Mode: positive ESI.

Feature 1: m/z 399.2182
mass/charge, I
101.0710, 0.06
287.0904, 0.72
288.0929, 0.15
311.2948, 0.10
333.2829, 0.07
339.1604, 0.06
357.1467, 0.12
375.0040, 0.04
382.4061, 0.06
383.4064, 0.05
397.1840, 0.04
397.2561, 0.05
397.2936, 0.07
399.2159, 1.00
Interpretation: By mass alone: 101.0710 C4H9N2O+. No confident formula. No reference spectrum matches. Elutes at 46.3 min.

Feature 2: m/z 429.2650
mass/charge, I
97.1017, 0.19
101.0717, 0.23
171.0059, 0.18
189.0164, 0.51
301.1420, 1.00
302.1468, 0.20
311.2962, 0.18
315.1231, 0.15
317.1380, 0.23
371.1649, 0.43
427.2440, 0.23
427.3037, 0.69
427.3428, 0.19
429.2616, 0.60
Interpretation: By mass alone: 101.0717 C4H9N2O+, 97.1017 C7H13+. No confident formula. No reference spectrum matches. Elutes at 46.5 min.

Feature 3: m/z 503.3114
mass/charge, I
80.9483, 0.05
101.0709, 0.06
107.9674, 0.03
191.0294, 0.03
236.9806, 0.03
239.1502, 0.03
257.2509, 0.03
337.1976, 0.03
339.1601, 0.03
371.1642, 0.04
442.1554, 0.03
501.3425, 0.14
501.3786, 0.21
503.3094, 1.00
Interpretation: By mass alone: 101.0709 C4H9N2O+. No confident formula. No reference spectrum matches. Elutes at 45.9 min.

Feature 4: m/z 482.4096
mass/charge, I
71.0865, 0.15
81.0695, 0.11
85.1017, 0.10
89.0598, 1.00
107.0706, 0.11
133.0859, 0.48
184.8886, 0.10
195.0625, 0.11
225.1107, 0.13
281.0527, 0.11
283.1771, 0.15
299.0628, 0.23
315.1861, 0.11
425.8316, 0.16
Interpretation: By mass alone: 107.0706 C4H11O3+, 89.0598 C4H9O2+, 85.1017 C6H13+, 81.0695 C6H9+, 71.0865 C5H11+. Often a marker: 89.0598 (polyethylene glycol unit); isomers are possible. No confident formula. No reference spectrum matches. Elutes at 45.8 min.

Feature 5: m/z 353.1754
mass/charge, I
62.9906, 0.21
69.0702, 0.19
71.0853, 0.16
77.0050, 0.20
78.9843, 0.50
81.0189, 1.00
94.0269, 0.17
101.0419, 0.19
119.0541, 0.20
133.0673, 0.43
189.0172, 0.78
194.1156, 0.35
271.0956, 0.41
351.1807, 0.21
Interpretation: By mass alone: 71.0853 C5H11+, 69.0702 C5H9+. No confident formula. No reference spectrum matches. Elutes at 46.3 min.

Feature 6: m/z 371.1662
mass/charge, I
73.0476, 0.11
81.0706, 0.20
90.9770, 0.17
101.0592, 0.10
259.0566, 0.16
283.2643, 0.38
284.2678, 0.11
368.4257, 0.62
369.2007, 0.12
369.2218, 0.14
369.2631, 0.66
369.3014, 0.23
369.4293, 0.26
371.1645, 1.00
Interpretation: By mass alone: 81.0706 C6H9+. No confident formula. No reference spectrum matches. Elutes at 46.2 min.

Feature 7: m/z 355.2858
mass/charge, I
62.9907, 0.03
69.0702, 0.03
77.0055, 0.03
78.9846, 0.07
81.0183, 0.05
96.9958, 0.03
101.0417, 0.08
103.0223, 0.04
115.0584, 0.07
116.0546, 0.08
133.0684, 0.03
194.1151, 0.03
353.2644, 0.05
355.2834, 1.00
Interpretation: By mass alone: 69.0702 C5H9+. No confident formula. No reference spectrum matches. Elutes at 46.0 min.

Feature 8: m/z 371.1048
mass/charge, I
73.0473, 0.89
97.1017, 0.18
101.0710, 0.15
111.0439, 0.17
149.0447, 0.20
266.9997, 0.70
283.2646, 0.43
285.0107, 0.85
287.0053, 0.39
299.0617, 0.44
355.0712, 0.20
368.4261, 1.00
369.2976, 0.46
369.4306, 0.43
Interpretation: By mass alone: 101.0710 C4H9N2O+, 97.1017 C7H13+. No confident formula. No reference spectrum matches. Elutes at 45.6 min.

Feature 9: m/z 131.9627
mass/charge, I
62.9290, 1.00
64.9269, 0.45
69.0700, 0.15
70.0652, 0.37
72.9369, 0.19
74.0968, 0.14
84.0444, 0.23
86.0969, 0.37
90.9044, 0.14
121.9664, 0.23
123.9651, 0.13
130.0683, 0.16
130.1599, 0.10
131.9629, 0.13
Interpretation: Likely inorganic or metal-containing ion. Elutes at 46.3 min.

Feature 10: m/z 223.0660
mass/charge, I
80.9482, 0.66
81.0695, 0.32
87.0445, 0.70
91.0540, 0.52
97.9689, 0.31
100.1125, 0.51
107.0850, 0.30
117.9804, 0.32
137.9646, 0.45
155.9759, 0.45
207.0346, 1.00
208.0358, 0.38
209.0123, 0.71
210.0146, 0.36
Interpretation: No confident formula. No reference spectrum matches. Elutes at 45.6 min.

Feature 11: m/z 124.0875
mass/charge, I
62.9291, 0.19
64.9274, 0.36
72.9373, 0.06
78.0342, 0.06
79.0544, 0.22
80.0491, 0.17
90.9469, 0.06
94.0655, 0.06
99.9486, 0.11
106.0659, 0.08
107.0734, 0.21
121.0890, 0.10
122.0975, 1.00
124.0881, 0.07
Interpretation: Best ion formula, uncertain: C6H10N3+. The call may need more than this one scan. Some main peaks are unassigned, so the spectrum may be mixed. Elutes at 46.8 min.

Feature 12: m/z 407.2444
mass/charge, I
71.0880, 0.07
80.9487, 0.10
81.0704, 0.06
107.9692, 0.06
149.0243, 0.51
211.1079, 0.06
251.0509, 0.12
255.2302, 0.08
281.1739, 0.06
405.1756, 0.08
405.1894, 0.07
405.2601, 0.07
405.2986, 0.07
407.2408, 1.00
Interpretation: By mass alone: 81.0704 C6H9+. No confident formula. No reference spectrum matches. Elutes at 46.5 min.

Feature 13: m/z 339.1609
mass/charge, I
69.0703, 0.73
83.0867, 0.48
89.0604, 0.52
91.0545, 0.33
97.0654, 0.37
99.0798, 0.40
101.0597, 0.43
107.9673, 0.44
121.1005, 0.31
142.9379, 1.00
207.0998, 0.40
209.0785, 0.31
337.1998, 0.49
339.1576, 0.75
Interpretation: By mass alone: 97.0654 C6H9O+, 91.0545 C7H7+, 89.0604 C4H9O2+, 83.0867 C6H11+, 69.0703 C5H9+. Often a marker: 91.0545 (benzyl or tropylium), 89.0604 (polyethylene glycol unit); isomers are possible. No confident formula. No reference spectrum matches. Elutes at 46.1 min.

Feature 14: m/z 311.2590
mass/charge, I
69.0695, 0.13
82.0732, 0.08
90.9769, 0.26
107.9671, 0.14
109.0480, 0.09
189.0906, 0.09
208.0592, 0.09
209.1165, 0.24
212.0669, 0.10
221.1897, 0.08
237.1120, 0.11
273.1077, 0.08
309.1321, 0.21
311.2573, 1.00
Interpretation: By mass alone: 69.0695 C5H9+. No confident formula. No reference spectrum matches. Elutes at 45.7 min.

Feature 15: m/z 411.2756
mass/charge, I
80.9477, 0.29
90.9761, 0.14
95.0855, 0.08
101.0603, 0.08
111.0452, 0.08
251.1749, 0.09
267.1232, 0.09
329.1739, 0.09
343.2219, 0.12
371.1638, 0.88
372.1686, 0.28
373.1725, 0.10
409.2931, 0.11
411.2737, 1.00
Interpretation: By mass alone: 111.0452 C6H7O2+, 101.0603 C5H9O2+, 95.0855 C7H11+. No confident formula. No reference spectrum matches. Elutes at 46.2 min.

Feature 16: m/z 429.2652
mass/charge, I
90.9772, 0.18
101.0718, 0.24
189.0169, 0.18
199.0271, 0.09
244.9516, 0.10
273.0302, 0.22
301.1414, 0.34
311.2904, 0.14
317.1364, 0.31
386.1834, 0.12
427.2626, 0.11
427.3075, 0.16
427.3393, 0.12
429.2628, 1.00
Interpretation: By mass alone: 101.0718 C4H9N2O+. No confident formula. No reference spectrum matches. Elutes at 45.6 min.

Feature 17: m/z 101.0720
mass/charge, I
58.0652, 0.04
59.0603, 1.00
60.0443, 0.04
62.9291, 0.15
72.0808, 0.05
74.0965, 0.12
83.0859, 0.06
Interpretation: By mass alone: 59.0603 C2H7N2+. No confident formula. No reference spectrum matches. Elutes at 46.8 min.

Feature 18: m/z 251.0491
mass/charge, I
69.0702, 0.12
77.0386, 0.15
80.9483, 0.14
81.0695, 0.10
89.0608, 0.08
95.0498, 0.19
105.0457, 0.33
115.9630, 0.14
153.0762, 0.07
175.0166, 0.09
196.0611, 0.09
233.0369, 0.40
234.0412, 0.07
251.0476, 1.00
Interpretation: By mass alone: 95.0498 C6H7O+, 81.0695 C6H9+, 77.0386 C6H5+, 69.0702 C5H9+. Formula candidates: C11H11N2O3S+ (score 0.14, explains 57%). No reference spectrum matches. Elutes at 45.6 min.

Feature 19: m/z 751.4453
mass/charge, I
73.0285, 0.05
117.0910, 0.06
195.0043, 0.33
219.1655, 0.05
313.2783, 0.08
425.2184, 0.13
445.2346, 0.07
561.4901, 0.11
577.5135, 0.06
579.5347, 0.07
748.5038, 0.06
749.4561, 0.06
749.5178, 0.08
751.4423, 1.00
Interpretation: By mass alone: 73.0285 C3H5O2+. No confident formula. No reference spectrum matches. Elutes at 46.2 min.

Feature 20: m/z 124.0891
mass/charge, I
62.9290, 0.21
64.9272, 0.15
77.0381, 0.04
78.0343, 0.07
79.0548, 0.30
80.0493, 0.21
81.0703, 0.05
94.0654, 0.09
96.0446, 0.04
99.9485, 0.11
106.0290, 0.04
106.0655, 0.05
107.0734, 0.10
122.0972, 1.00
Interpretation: By mass alone: 94.0654 C6H8N+, 81.0703 C6H9+, 79.0548 C6H7+, 78.0343 C5H4N+. No confident formula. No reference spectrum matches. Elutes at 45.5 min.

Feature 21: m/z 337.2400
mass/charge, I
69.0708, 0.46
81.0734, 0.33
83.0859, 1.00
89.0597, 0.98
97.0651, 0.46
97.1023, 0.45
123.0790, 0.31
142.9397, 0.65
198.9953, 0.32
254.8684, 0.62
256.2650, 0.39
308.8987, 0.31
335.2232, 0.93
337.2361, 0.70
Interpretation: By mass alone: 97.1023 C7H13+, 89.0597 C4H9O2+, 83.0859 C6H11+, 69.0708 C5H9+. Often a marker: 89.0597 (polyethylene glycol unit); isomers are possible. No confident formula. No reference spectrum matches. Elutes at 45.5 min.

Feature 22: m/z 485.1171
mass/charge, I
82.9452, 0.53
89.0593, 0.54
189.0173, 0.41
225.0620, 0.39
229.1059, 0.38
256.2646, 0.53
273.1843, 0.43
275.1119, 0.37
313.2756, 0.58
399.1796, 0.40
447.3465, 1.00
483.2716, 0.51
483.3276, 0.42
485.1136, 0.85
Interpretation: By mass alone: 89.0593 C4H9O2+. Often a marker: 89.0593 (polyethylene glycol unit); isomers are possible. No confident formula. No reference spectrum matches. Elutes at 45.5 min.

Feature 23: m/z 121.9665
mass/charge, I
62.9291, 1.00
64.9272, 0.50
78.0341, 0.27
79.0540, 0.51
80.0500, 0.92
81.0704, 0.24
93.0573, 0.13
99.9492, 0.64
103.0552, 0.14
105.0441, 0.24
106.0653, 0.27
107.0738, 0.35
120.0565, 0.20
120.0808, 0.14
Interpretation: No confident formula. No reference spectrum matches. Elutes at 45.4 min.

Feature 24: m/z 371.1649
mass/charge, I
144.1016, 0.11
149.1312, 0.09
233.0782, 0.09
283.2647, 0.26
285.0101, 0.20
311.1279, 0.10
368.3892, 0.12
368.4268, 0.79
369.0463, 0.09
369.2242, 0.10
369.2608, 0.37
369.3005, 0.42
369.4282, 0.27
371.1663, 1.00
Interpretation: No confident formula. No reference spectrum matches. Elutes at 46.6 min.

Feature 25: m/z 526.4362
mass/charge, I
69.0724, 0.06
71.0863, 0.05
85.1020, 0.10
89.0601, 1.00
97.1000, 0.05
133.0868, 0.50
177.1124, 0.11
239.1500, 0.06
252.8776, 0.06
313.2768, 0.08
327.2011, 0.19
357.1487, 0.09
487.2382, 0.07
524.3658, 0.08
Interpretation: By mass alone: 133.0868 C6H13O3+, 89.0601 C4H9O2+, 85.1020 C6H13+, 71.0863 C5H11+. Often a marker: 133.0868 (polyethylene glycol unit), 89.0601 (polyethylene glycol unit); isomers are possible. No confident formula. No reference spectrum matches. Elutes at 45.7 min.

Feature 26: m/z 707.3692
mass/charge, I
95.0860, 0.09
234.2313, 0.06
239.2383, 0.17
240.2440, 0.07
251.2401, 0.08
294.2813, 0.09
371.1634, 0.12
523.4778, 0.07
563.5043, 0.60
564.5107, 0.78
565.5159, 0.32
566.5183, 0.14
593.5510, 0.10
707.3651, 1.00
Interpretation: By mass alone: 95.0860 C7H11+. No confident formula. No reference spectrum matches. Elutes at 46.5 min.

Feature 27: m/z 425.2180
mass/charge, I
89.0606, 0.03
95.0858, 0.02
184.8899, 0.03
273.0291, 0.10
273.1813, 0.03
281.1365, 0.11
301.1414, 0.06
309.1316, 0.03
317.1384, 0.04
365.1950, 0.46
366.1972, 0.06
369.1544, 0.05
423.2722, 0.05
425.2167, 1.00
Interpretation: By mass alone: 95.0858 C7H11+, 89.0606 C4H9O2+. No confident formula. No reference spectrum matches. Elutes at 45.9 min.

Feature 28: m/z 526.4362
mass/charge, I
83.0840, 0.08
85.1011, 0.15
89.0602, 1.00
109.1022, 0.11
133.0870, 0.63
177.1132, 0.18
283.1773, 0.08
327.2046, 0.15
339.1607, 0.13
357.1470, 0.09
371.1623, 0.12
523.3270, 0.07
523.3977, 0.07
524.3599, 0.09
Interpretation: By mass alone: 133.0870 C6H13O3+, 109.1022 C8H13+, 89.0602 C4H9O2+, 85.1011 C6H13+. Often a marker: 133.0870 (polyethylene glycol unit), 89.0602 (polyethylene glycol unit); isomers are possible. No confident formula. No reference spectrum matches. Elutes at 46.2 min.

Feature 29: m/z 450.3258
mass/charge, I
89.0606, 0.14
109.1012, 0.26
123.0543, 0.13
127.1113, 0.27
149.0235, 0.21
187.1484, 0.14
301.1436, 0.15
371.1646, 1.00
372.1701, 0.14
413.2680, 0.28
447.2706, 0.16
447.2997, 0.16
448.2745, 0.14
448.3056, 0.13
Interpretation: By mass alone: 109.1012 C8H13+, 89.0606 C4H9O2+. No confident formula. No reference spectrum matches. Elutes at 46.7 min.

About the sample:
Instrument: maXis
Run details: run type: blank
Project: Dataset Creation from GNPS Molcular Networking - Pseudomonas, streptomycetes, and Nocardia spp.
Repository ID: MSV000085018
